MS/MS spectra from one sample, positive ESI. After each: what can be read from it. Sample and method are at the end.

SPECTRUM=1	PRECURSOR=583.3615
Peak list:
583.3628|100.00 <C33H52NaO7+ (precursor)>
581.3950|3.64
307.1530|2.85 <C15H24NaO5+>
305.1330|17.91
253.1032|2.92
251.1275|3.85 <C14H19O4+>
250.1180|4.04
249.1092|37.55 <C12H18NaO4+>
237.1689|2.52 <C11H25O5+>
207.0596|2.56
159.1159|3.64
145.1004|2.96 <C11H13+>
133.1011|3.85 <C10H13+>
105.0674|2.88
$$$$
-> Tentative composition C33H52NaO7+. Confidence 0.90. Observed at 9.9 min.

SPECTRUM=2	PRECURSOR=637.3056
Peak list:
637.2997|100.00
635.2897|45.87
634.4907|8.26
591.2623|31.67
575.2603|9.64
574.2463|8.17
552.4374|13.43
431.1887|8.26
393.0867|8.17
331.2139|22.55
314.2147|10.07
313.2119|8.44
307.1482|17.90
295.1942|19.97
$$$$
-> Tentative composition C37H41N4O6+. A better scan would help confirm this. Observed at 9.9 min.

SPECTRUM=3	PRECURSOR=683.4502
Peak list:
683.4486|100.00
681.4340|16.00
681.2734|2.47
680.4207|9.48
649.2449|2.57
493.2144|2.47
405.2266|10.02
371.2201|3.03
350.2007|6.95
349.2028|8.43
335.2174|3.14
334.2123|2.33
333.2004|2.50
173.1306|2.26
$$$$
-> Tentative composition C39H64NaO8+. The call may need more than this one scan. Observed at 10.0 min.

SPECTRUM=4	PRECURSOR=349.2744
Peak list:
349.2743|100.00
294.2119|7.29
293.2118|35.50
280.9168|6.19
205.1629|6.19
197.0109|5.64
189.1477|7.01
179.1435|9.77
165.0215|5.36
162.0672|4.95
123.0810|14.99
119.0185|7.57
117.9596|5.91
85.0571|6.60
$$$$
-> Ion formula C22H37O3+; adduct and structure open. Observed at 10.0 min.

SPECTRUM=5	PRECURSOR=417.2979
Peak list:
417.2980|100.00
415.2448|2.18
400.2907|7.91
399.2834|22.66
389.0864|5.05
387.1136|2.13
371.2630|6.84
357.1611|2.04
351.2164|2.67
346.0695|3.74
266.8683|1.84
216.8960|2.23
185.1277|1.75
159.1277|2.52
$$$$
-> Tentative composition C24H42NaO4+. Observed at 10.1 min.

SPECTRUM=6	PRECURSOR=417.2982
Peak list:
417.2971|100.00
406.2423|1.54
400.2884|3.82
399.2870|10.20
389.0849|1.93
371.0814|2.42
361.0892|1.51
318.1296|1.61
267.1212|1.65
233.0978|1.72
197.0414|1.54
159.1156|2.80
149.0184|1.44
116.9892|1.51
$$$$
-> Tentative composition C24H42NaO4+. A better scan would help confirm this. Observed at 10.1 min.

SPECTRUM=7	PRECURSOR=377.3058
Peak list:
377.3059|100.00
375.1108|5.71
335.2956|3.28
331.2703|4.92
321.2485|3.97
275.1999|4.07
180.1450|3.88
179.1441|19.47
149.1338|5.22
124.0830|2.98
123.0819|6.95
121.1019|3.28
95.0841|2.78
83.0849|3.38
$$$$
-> Tentative composition C24H41O3+. Observed at 10.1 min.

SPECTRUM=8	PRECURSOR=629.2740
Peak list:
629.2740|39.58 <C36H38N4NaO5+ (precursor)>
583.2317|4.03 <C34H32N4NaO4+ (loss of C2H6O)>
541.2458|9.15
540.2455|31.88
539.2429|100.00
524.2210|4.61 <C34H31NNaO3+>
510.2005|7.49 <C28H29N3NaO5+>
$$$$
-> Likely formula C36H38N4O5 ([M+Na]+, ion C36H38N4NaO5+). Confidence 0.74. Observed at 10.1 min.

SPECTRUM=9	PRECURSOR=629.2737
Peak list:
629.2738|28.64 <C36H38N4NaO5+ (precursor)>
541.2495|4.98 <C36H33N2O3+ (loss of H5N2NaO2)>
540.2426|32.45
539.2409|100.00 <C33H32N4NaO2+ (loss of C3H6O3)>
524.2158|4.71 <C29H31N3NaO5+>
510.2013|7.31
$$$$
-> Likely formula C36H38N4O5 ([M+Na]+, ion C36H38N4NaO5+). Confidence 0.74. Observed at 10.2 min.

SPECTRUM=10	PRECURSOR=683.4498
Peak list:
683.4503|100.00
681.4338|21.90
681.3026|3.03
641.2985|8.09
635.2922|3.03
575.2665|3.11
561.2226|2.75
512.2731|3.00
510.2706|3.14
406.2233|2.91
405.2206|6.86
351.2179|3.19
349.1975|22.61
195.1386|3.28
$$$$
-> Tentative composition C39H64NaO8+. Observed at 10.2 min.

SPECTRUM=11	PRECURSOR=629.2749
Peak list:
629.2748|13.37 <C36H38N4NaO5+ (precursor)>
627.4692|7.87
627.4261|5.75
626.4470|7.36
609.4368|6.26
587.2924|4.57
586.2849|43.65
585.2838|100.00 <C35H38N4NaO3+ (loss of CO2)>
557.2332|5.16
541.2483|4.91
540.2444|34.25
539.2426|63.72
525.2175|6.18 <C35H29N2O3+>
510.2033|6.60
$$$$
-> Tentative composition C36H38N4NaO5+. A better scan would help confirm this. Confidence 0.75. Observed at 10.2 min.

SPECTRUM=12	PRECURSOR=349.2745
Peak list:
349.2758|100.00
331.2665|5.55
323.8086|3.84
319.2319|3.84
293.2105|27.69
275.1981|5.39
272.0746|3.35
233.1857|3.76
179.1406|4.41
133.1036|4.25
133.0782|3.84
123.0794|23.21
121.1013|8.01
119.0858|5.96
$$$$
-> Ion formula C22H37O3+; adduct and structure open. Observed at 10.2 min.

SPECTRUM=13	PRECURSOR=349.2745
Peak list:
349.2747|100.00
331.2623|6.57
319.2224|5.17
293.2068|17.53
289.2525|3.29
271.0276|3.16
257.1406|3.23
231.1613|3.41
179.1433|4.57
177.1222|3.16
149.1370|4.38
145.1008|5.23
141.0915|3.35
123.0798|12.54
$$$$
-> Ion formula C22H37O3+; adduct and structure open. Observed at 10.2 min.

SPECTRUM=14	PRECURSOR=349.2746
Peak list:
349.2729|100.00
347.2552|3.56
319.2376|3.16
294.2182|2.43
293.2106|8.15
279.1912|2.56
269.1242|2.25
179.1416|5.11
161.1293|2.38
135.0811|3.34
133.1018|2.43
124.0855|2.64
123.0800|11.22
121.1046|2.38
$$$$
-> Ion formula C22H37O3+; adduct and structure open. Observed at 10.2 min.

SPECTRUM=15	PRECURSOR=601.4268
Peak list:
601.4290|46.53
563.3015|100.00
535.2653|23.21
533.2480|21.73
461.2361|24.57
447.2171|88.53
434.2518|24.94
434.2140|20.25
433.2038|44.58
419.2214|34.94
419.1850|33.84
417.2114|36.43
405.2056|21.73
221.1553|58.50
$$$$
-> Tentative composition C40H57O4+. Much of the strong signal is not assigned to this ion. Observed at 10.2 min.

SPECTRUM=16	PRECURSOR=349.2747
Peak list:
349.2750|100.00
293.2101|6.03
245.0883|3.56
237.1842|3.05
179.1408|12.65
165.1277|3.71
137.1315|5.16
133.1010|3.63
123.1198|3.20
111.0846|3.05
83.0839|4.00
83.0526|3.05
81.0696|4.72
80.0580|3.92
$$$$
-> Tentative composition C22H37O3+. Observed at 10.2 min.

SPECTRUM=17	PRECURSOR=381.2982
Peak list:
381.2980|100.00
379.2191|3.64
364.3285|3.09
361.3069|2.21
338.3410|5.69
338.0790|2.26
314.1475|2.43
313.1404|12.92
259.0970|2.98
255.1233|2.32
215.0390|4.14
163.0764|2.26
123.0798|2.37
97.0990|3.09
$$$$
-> Ion formula C21H42NaO4+; adduct and structure open. Another ion of the same compound would help confirm this. Observed at 10.2 min.

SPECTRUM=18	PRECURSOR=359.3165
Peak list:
342.3084|18.20
341.3069|100.00
285.2772|11.40
268.2699|8.36
267.2685|59.33 <C18H35O+ (loss of C3H8O3)>
249.2572|10.99 <C18H33+>
165.1677|4.75
139.1483|7.62 <C10H19+>
111.1164|11.23 <C8H15+>
109.1014|28.44 <C8H13+>
95.0847|15.58 <C7H11+>
85.1005|19.02 <C6H13+>
83.0849|7.54 <C6H11+>
81.0680|7.05
$$$$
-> Likely the lipid MG 18:0 (C21H42O4, [M+H]+). Confidence 0.75. Observed at 10.3 min.

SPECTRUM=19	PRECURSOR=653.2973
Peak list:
653.2977|100.00 <C37H41N4O7+ (precursor)>
651.3238|11.21
607.2515|8.51
567.2520|4.83
566.2462|29.35
565.2460|72.31 <C33H33N4O5+ (loss of C4H8O2)>
537.2477|7.09
522.2640|5.66 <C34H36NO4+>
521.2540|15.62
503.2404|13.09 <C29H33N3O5+•>
493.2630|8.40 <C36H33N2+>
477.2241|5.10
452.2295|6.07
420.2320|5.62 <C30H30NO+>
$$$$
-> Tentative composition C37H41N4O7+. Another ion of the same compound would help confirm this. Confidence 0.51. Observed at 10.3 min.

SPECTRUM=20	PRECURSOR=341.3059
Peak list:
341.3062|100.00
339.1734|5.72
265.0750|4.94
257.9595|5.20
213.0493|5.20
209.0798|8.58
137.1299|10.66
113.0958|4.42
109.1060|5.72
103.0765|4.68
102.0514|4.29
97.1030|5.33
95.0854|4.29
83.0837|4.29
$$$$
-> Tentative composition C21H41O3+. A better scan would help confirm this. Observed at 10.3 min.

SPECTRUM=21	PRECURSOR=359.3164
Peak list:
342.3061|16.33
341.3049|100.00 <C21H41O3+ (loss of H2O)>
330.1999|6.09
285.2838|8.78
268.2741|6.16
267.2706|96.00
249.2593|10.40
109.1005|19.19 <C8H13+>
99.1163|6.55 <C7H15+>
97.0997|13.02
95.0854|13.94 <C7H11+>
85.1011|16.87 <C6H13+>
83.0864|22.19 <C6H11+>
81.0698|12.48 <C6H9+>
$$$$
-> Likely the lipid MG 18:0 (C21H42O4, [M+H]+). Confidence 0.75. Observed at 10.3 min.

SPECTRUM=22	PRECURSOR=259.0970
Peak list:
259.0965|100.00 <C15H15O4+ (precursor)>
244.0703|5.87
243.0646|3.02 <C14H11O4+ (loss of CH4)>
230.0535|3.81
229.0868|2.57 <C14H13O3+ (loss of CH2O)>
229.0501|33.69 <C13H9O4+ (loss of C2H6)>
227.0697|13.23 <C14H11O3+ (loss of CH4O)>
217.0506|8.03 <C12H9O4+ (loss of C3H6)>
213.0540|3.31 <C13H9O3+ (loss of C2H6O)>
205.0520|4.37
201.0559|8.42
189.0548|5.00 <C11H9O3+ (loss of C4H6O)>
187.0380|2.53
161.0605|2.59 <C10H9O2+ (loss of C5H6O2)>
$$$$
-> Likely formula C15H14O4 ([M+H]+, ion C15H15O4+). Class: Coumarins and derivatives. Confidence 0.90. Observed at 10.3 min.
Chance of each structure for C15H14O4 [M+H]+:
  Xanthoxyletin, COc1c2c(cc3oc(=O)ccc13)OC(C)(C)C=C2, p=24%
  5-Methoxyseselin, COc1cc2c(c3oc(=O)ccc13)C=CC(C)(C)O2, p=7%
  something else, p=69%

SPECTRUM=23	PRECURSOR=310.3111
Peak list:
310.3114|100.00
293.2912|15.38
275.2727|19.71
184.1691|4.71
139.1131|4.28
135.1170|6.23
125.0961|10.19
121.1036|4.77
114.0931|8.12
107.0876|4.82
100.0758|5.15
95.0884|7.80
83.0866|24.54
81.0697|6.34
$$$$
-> Likely the lipid FA 20:1 amide (C20H39NO, [M+H]+). Observed at 10.3 min.

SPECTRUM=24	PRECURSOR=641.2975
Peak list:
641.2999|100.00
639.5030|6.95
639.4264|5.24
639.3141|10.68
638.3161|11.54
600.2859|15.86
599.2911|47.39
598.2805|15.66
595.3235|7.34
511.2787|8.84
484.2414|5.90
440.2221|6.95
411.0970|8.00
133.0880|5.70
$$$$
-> Unassigned. Observed at 10.4 min.

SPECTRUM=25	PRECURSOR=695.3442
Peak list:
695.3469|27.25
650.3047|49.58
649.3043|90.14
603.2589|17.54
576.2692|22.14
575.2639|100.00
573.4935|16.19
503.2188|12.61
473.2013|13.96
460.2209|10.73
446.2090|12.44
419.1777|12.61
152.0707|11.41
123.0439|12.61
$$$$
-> By mass alone: 152.0707 C8H10NO2+, 123.0439 C7H7O2+. Observed at 10.4 min.

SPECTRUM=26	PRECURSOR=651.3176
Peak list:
651.3190|100.00 <C38H43N4O6+ (precursor)>
649.3066|6.74
606.2785|9.28
605.2777|19.75
560.2375|5.09
559.2341|12.59 <C36H33NO5+•>
550.2532|9.14
549.2475|13.29
531.2403|10.69 <C33H31N4O3+>
503.2381|7.56
489.2268|4.58 <C30H33O6+>
477.2263|4.65
476.2203|14.83
461.1993|9.91
$$$$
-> Likely formula C38H42N4O6 ([M+H]+, ion C38H43N4O6+). Class: Tetrapyrroles and derivatives. Confidence 0.91. Observed at 10.5 min.

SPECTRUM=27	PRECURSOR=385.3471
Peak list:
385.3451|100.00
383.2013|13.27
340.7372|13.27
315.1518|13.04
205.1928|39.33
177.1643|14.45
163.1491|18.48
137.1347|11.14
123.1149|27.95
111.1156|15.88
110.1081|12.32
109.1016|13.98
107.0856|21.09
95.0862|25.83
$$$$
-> Tentative composition C27H45O+. Observed at 10.5 min.

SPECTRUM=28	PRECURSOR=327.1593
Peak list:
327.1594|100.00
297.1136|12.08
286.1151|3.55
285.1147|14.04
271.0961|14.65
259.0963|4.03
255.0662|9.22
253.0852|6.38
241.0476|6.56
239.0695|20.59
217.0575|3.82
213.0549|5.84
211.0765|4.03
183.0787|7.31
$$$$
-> Likely formula C20H22O4 ([M+H]+, ion C20H23O4+). Observed at 10.5 min.

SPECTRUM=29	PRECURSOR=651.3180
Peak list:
651.3166|100.00 <C38H43N4O6+ (precursor)>
649.3045|17.90
606.2892|11.98
605.2886|19.58 <C37H39N3O5+•>
559.2348|17.03 <C36H33NO5+•>
550.2505|9.36
549.2491|25.37 <C33H33N4O4+>
532.2404|9.01 <C37H30N3O+>
531.2364|15.54 <C30H33N3O6+•>
521.2610|9.63 <C37H33N2O+>
503.2442|9.08
476.2180|11.85 <C27H30N3O5+>
475.2130|14.60
461.1972|8.48
$$$$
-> Tentative composition C38H43N4O6+. A better scan would help confirm this. Confidence 0.73. Observed at 10.5 min.

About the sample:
Source: Citrus sinensis
Mass spectrometer: maXis 4G
Preparation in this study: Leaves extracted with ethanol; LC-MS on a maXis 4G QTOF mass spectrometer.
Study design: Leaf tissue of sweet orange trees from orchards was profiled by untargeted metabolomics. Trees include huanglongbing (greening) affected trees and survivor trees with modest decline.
Method: maXis 4G LC-MS
Material: leaf
Extract: ethanol
Dataset: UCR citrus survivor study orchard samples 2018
